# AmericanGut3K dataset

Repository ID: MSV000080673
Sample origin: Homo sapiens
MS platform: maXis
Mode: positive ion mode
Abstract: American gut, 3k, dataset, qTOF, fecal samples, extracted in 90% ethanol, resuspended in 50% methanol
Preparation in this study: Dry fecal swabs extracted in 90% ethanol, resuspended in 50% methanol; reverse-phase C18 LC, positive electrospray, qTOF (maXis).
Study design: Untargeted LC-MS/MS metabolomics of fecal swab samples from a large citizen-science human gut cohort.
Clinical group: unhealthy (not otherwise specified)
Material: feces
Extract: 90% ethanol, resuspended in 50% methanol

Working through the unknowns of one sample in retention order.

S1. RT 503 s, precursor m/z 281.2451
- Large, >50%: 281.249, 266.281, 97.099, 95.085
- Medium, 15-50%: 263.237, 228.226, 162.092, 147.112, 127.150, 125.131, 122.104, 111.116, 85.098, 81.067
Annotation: Low-mass fragments fit 111.116 C8H15+, 95.085 C7H11+. Formula: undetermined. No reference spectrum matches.

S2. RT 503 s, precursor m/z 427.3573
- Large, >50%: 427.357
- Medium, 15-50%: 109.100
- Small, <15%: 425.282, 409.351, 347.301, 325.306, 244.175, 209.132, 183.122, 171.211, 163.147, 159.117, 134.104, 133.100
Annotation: C29H47O2+; most likely C29H46O2 as [M+H]+. No structure assigned.

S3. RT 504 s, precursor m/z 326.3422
- Large, >50%: 326.341 [C21H44NO+ precursor]
- Medium, 15-50%: 284.294 [C18H38NO+ (C3H6 lost)]
- Small, <15%: 324.314, 310.140, 285.296, 233.037, 200.202 [C12H26NO+], 178.996, 131.082, 85.101 [C6H13+], 84.080 [C5H10N+], 83.084
Annotation: Tentative composition C21H44NO+.
Possible structures for C21H43NO [M+H]+ (probability): 16-methyl-N-propan-2-ylheptadecanamide, CC(C)CCCCCCCCCCCCCCC(=O)NC(C)C 0.14; N-propan-2-yloctadecanamide, CCCCCCCCCCCCCCCCCC(=O)NC(C)C 0.08; 7-methyl-2-(3-methylhexyl)-N-propan-2-yldecanamide, CCCC(C)CCCCC(CCC(C)CCC)C(=O)NC(C)C 0.04; N-propyloctadecanamide, CCCCCCCCCCCCCCCCCC(=O)NCCC 0.03; other 0.71
